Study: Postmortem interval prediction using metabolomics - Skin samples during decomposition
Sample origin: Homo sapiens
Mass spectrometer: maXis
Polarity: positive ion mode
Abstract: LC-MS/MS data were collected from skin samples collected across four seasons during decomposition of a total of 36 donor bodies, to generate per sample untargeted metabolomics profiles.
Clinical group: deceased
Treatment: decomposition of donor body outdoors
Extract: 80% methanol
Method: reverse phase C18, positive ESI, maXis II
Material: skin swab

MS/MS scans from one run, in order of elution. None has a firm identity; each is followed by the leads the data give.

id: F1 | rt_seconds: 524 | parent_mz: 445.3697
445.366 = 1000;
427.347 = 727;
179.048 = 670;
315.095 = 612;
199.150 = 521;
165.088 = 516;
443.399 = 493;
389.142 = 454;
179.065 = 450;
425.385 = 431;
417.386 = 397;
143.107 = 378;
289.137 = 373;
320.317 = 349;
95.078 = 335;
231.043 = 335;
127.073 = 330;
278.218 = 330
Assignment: Best ion formula, uncertain: C29H49O3+. A better scan would help confirm this. Some main peaks are unassigned, so the spectrum may be mixed.

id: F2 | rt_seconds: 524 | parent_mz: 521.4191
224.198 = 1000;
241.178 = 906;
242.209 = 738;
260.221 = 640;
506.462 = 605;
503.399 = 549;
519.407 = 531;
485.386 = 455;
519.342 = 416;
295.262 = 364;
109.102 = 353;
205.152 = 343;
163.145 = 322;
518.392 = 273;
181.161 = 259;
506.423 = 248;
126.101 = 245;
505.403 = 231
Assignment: By mass alone: 109.102 C8H13+.

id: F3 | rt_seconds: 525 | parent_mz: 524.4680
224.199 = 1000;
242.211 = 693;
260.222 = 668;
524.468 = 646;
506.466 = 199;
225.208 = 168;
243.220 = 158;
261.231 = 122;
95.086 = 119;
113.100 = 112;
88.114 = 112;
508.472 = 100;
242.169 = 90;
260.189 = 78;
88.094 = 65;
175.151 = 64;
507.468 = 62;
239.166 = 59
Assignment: Composition C32H62NO4+; not identified further. A better scan would help confirm this.

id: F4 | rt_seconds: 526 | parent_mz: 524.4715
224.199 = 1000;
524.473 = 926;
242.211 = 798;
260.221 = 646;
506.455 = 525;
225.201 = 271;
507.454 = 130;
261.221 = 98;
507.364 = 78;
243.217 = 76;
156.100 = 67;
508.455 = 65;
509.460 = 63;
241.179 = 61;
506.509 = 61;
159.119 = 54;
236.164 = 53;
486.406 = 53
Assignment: Composition C32H62NO4+; not identified further. A better scan would help confirm this.

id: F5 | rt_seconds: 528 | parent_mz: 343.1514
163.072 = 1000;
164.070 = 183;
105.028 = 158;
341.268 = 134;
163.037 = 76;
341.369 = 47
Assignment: Best ion formula, uncertain: C20H23O5+. A better scan would help confirm this. Some main peaks are unassigned, so the spectrum may be mixed.

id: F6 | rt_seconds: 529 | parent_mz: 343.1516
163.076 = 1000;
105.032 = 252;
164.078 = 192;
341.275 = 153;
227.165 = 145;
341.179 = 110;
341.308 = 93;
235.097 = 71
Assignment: Tentatively Di(propylene glycol) dibenzoate, CC(COCC(C)OC(=O)c1ccccc1)OC(=O)c1ccccc1 (C20H22O5, [M+H]+). A better scan would help confirm this.
Ranked candidates for C20H22O5 [M+H]+: Di(propylene glycol) dibenzoate, CC(COCC(C)OC(=O)c1ccccc1)OC(=O)c1ccccc1: 65%; 2-(2-benzoyloxypropoxy)propyl benzoate, CC(COC(=O)c1ccccc1)OCC(C)OC(=O)c1ccccc1: 9%; 3-(3-benzoyloxypropoxy)propyl benzoate, O=C(OCCCOCCCOC(=O)c1ccccc1)c1ccccc1: 8%; other: 18%

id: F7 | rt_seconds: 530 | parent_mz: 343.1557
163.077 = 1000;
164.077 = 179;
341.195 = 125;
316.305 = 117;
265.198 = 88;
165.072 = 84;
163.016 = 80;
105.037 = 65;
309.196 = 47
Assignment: Tentatively Di(propylene glycol) dibenzoate, CC(COCC(C)OC(=O)c1ccccc1)OC(=O)c1ccccc1 (C20H22O5, [M+H]+). A better scan would help confirm this.
Ranked candidates for C20H22O5 [M+H]+: Di(propylene glycol) dibenzoate, CC(COCC(C)OC(=O)c1ccccc1)OC(=O)c1ccccc1: 65%; 2-(2-benzoyloxypropoxy)propyl benzoate, CC(COC(=O)c1ccccc1)OCC(C)OC(=O)c1ccccc1: 9%; 3-(3-benzoyloxypropoxy)propyl benzoate, O=C(OCCCOCCCOC(=O)c1ccccc1)c1ccccc1: 8%; other: 18%

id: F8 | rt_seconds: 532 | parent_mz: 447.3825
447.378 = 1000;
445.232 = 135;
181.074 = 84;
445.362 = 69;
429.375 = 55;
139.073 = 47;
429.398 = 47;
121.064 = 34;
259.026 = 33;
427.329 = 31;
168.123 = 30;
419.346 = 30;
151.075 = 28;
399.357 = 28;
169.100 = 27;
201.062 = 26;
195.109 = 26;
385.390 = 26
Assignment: Losses from the precursor: H2O to 429.375. Fragment formulas: 429.375 C29H49O2+, 169.100 C13H13+, 151.075 C9H11O2+, 121.064 C8H9O+. Best ion formula, uncertain: C29H51O3+.

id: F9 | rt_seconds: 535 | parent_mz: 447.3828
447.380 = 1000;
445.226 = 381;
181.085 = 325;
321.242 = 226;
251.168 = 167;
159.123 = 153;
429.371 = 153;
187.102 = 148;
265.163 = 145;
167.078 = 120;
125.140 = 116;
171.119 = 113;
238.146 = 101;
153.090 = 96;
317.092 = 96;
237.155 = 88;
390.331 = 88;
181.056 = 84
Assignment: Losses from the precursor: H2O to 429.371. Fragment formulas: 429.371 C29H49O2+, 321.242 C20H33O3+, 181.085 C10H13O3+, 171.119 C13H15+, 153.090 C9H13O2+. Best ion formula, uncertain: C29H51O3+.

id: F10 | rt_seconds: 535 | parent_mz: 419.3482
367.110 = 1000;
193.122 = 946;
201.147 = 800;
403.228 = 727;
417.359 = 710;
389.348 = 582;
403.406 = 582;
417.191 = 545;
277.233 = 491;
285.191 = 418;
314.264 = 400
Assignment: Best ion formula, uncertain: C27H47O3+. A better scan would help confirm this.

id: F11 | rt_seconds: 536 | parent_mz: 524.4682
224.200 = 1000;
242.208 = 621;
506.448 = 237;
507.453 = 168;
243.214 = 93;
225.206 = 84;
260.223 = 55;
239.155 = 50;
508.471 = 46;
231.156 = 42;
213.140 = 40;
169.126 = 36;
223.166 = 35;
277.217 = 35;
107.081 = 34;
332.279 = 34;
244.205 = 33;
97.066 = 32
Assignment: Peaks explained: 260.223 C14H30NO3+, 224.200 C14H26NO+. Tentatively the lipid Cer 32:2;O3 (C32H61NO4, [M+H]+). Some main peaks are unassigned, so the spectrum may be mixed.

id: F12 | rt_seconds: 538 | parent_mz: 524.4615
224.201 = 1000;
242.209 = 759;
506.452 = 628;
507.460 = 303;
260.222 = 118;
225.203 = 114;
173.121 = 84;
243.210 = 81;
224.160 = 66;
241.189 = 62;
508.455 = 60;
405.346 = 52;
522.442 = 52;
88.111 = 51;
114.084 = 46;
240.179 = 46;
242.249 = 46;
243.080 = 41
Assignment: Losses from the precursor: H2O to 506.452. Fragment formulas: 506.452 C32H60NO3+, 260.222 C14H30NO3+, 243.210 C18H27+, 242.209 C14H28NO2+, 224.201 C14H26NO+, 88.111 C5H14N+. Probably Cer 32:2;O3, C32H61NO4, as [M+H]+.

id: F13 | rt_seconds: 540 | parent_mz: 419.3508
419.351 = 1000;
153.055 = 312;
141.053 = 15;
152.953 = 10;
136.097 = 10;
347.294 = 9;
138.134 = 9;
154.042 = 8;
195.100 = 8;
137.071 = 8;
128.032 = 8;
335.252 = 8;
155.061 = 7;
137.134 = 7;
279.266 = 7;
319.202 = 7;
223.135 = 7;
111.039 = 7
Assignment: Best ion formula, uncertain: C27H47O3+. A better scan would help confirm this.

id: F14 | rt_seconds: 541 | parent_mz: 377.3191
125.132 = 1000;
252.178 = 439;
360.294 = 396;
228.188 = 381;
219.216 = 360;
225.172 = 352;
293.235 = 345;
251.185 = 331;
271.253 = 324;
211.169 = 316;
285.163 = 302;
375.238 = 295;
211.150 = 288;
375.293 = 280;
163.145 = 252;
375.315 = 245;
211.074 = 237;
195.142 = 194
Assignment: Losses from the precursor: NH3 to 360.294. By mass alone: 125.132 C9H17+.

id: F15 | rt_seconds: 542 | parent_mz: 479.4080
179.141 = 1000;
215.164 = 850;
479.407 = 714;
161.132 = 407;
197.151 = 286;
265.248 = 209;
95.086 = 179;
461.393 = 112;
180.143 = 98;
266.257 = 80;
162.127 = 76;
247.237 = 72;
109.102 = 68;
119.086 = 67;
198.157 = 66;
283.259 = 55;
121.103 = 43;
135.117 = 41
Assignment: Main product ions: 215.164 C12H23O3+, 179.141 C12H19O+, 161.132 C12H17+, 95.086 C7H11+. Likely formula C30H54O4 ([M+H]+, ion C30H55O4+).
Ranked candidates for C30H54O4 [M+H]+: CCCCCCCCC=CCCCCCCCC(=O)OCCCCCCCCC1CCC(=O)O1 (in silico): 6%; CCCCCCCCC=CCCCCCCCC(=O)OC(CCCCCC)CC1CCC(=O)O1 (in silico): 4%; CCCCCCCCC=CCCCCCCCC(=O)OC1CC(=O)OC(CCCCCCC)C1 (in silico): 3%; other: 87%
